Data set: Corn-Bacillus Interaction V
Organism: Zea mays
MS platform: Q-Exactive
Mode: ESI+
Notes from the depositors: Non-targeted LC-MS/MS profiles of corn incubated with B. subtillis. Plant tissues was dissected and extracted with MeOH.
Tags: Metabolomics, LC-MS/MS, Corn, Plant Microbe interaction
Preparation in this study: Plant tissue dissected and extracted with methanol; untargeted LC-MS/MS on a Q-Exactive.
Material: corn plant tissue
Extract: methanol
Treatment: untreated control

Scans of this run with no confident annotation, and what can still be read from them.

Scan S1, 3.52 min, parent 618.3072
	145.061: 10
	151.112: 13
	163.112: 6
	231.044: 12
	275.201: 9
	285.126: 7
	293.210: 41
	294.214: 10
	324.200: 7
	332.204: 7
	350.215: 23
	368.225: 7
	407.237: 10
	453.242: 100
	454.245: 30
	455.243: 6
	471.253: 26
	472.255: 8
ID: Ion formula probably C28H48N3O10S+.
Possible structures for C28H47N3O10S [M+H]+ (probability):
- 0.13 CCCCCC(O)C(C=CC(=O)CCCCCCCC(=O)O)SCC(NC(=O)CCC(N)C(=O)O)C(=O)NCC(=O)O (in silico)
- 0.87 other
Peaks:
- 145.061: C5H9N2O3+
- 151.112: C10H15O+
- 163.112: C11H15O+
- 275.201: C18H27O2+
- 293.210: C18H29O3+
- 324.200: C18H30NO2S+
- 332.204: C20H30NOS+
- 350.215: C20H32NO2S+
- 368.225: C20H34NO3S+
- 453.242: C23H37N2O5S+
- 471.253: C23H39N2O6S+

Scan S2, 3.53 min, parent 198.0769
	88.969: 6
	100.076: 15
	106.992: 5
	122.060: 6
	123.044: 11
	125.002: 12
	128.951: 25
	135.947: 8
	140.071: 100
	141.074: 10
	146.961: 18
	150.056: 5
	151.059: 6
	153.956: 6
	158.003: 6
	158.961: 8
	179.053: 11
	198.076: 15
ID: Ion formula probably C9H12NO4+. The call may need more than this one scan.
Possible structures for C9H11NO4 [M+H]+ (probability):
- 0.11 2-hydroxy-N-(2-hydroxy-4-methoxyphenyl)acetamide, COc1ccc(NC(=O)CO)c(O)c1
- 0.89 other
Peaks:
- 100.076: C5H10NO+ (C4H2O3 lost)
- 122.060: C7H8NO+ (C2H4O3 lost)
- 123.044: C7H7O2+ (C2H5NO2 lost)
- 140.071: C7H10NO2+ (C2H2O2 lost)
- 150.056: C8H8NO2+ (CH4O2 lost)
- 198.076: C9H12NO4+ precursor

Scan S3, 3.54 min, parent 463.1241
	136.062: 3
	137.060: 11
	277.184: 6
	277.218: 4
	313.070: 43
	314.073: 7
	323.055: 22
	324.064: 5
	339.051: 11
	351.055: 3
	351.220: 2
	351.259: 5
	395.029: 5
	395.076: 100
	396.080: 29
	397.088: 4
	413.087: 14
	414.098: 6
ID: Ion formula probably C22H23O11+. The call may need more than this one scan.
Peaks:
- 137.060: C8H9O2+
- 313.070: C17H13O6+
- 395.076: C21H15O8+ (CH8O3 lost)
- 413.087: C21H17O9+ (CH6O2 lost)

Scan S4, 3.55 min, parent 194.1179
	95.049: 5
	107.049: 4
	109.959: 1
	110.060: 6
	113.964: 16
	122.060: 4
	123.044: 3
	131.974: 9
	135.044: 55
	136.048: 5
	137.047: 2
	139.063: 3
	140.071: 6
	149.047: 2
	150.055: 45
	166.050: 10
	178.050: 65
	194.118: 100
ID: C11H16NO2+; most likely C11H15NO2 as [M+H]+. No structure assigned.

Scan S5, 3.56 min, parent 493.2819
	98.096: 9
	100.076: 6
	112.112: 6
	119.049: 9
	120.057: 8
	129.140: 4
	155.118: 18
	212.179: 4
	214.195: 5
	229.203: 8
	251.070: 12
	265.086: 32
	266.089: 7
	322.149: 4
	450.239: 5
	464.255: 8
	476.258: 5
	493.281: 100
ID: [M+H]+ of C28H36N4O4; a weak lead is O=C1C2c3cc(ccc3OC2c2ccc(O)cc2)C2CC(O)=NCCCN1CCCCNCCCN2 or something close to it. Class: 2-arylbenzofuran flavonoids.
Possible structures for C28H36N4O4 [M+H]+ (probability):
- 0.35 O=C1C2c3cc(ccc3OC2c2ccc(O)cc2)C2CC(O)=NCCCN1CCCCNCCCN2
- 0.12 O=C1CC2NCCCNCCCCN(CCCN1)C(=O)C=Cc1ccc(O)c(c1)Oc1ccc2cc1
- 0.11 O=C1CC2NCCCNCCCCN(CCCN1)C(=O)C1c3c(cccc32)OC1c1ccc(O)cc1
- 0.06 O=C1CC2NCCCCNCCCN(CCCN1)C(=O)C1c3cc2ccc3OC1c1ccc(O)cc1
- 0.36 other
Peaks:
- 98.096: C6H12N+
- 100.076: C5H10NO+
- 112.112: C7H14N+
- 119.049: C8H7O+
- 120.057: C8H8O+•
- 155.118: C8H15N2O+
- 229.203: C11H25N4O+
- 251.070: C16H11O3+
- 265.086: C17H13O3+
- 450.239: C26H32N3O4+ (C2H5N lost)
- 464.255: C27H34N3O4+ (CH3N lost)
- 493.281: C28H37N4O4+ precursor

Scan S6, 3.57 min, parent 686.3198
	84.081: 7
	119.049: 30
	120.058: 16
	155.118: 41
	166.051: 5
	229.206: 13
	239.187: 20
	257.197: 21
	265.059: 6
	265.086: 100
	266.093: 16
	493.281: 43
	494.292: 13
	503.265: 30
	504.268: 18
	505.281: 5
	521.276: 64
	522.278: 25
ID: Small ions: 84.081 C5H10N+. Formula: undetermined. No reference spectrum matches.

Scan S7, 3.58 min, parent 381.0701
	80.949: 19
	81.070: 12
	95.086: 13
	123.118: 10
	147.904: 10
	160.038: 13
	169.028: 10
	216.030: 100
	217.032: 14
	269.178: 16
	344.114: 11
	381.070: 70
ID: Small ions: 95.086 C7H11+, 81.070 C6H9+. Formula: undetermined. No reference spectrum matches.

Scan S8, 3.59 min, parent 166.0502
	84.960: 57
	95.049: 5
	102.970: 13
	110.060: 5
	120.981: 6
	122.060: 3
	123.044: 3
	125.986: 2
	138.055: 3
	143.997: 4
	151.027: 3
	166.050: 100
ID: Likely calcium adduct ion: CaC2H12N3O3+.

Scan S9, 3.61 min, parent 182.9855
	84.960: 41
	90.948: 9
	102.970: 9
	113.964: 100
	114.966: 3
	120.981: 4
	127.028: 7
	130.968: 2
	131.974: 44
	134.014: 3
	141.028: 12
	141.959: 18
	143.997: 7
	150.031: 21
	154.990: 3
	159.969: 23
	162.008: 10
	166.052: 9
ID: Reads as inorganic or metal-containing ion.

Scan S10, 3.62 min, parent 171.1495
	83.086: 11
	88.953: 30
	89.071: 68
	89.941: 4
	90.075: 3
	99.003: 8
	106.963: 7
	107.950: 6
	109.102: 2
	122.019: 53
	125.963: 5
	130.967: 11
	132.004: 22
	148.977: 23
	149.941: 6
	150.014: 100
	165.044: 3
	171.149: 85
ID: Ion formula probably C9H19N2O+. The call may need more than this one scan. Some main peaks are unassigned, so the spectrum may be mixed.

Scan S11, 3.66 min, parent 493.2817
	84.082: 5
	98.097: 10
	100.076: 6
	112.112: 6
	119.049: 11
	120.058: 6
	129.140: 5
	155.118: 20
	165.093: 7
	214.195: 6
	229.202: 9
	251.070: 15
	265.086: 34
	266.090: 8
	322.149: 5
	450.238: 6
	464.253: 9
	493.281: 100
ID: [M+H]+ of C28H36N4O4; a weak lead is O=C1C2c3cc(ccc3OC2c2ccc(O)cc2)C2CC(O)=NCCCN1CCCCNCCCN2 or something close to it. Class: 2-arylbenzofuran flavonoids.
Possible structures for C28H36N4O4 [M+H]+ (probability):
- 0.35 O=C1C2c3cc(ccc3OC2c2ccc(O)cc2)C2CC(O)=NCCCN1CCCCNCCCN2
- 0.12 O=C1CC2NCCCNCCCCN(CCCN1)C(=O)C=Cc1ccc(O)c(c1)Oc1ccc2cc1
- 0.11 O=C1CC2NCCCNCCCCN(CCCN1)C(=O)C1c3c(cccc32)OC1c1ccc(O)cc1
- 0.06 O=C1CC2NCCCCNCCCN(CCCN1)C(=O)C1c3cc2ccc3OC1c1ccc(O)cc1
- 0.36 other
Peaks:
- 84.082: C5H10N+
- 98.097: C6H12N+
- 100.076: C5H10NO+
- 112.112: C7H14N+
- 119.049: C8H7O+
- 120.058: C8H8O+•
- 155.118: C8H15N2O+
- 229.202: C11H25N4O+
- 251.070: C16H11O3+
- 265.086: C17H13O3+
- 450.238: C26H32N3O4+ (C2H5N lost)
- 464.253: C27H34N3O4+ (CH3N lost)
- 493.281: C28H37N4O4+ precursor

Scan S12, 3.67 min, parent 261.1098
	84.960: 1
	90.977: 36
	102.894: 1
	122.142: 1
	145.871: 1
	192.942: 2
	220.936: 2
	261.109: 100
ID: Reads as inorganic or metal-containing ion.

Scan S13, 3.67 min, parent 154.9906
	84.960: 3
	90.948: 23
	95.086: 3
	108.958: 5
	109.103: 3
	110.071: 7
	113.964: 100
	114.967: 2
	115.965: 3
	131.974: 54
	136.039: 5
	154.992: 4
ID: Reads as inorganic or metal-containing ion.

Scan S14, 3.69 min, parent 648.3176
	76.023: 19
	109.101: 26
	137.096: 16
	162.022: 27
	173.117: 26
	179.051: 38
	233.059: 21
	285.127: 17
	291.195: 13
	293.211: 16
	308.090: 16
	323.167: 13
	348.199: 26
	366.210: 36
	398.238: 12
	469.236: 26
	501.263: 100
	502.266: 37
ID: Small ions: 137.096 C9H13O+, 109.101 C8H13+. Formula: undetermined. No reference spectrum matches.

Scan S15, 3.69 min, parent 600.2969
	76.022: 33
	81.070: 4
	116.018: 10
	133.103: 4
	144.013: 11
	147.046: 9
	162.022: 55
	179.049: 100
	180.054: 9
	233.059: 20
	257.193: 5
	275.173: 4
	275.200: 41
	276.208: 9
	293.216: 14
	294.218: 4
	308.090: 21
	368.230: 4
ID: Ion formula probably C28H46N3O9S+.
Peaks:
- 76.022: C2H6NS+
- 144.013: CH6NO7+
- 162.022: C5H8NO3S+
- 257.193: C15H29OS+
- 275.200: C18H27O2+
- 276.208: C16H26N3O+
- 293.216: C15H33O3S+
- 308.090: C10H18N3O6S+
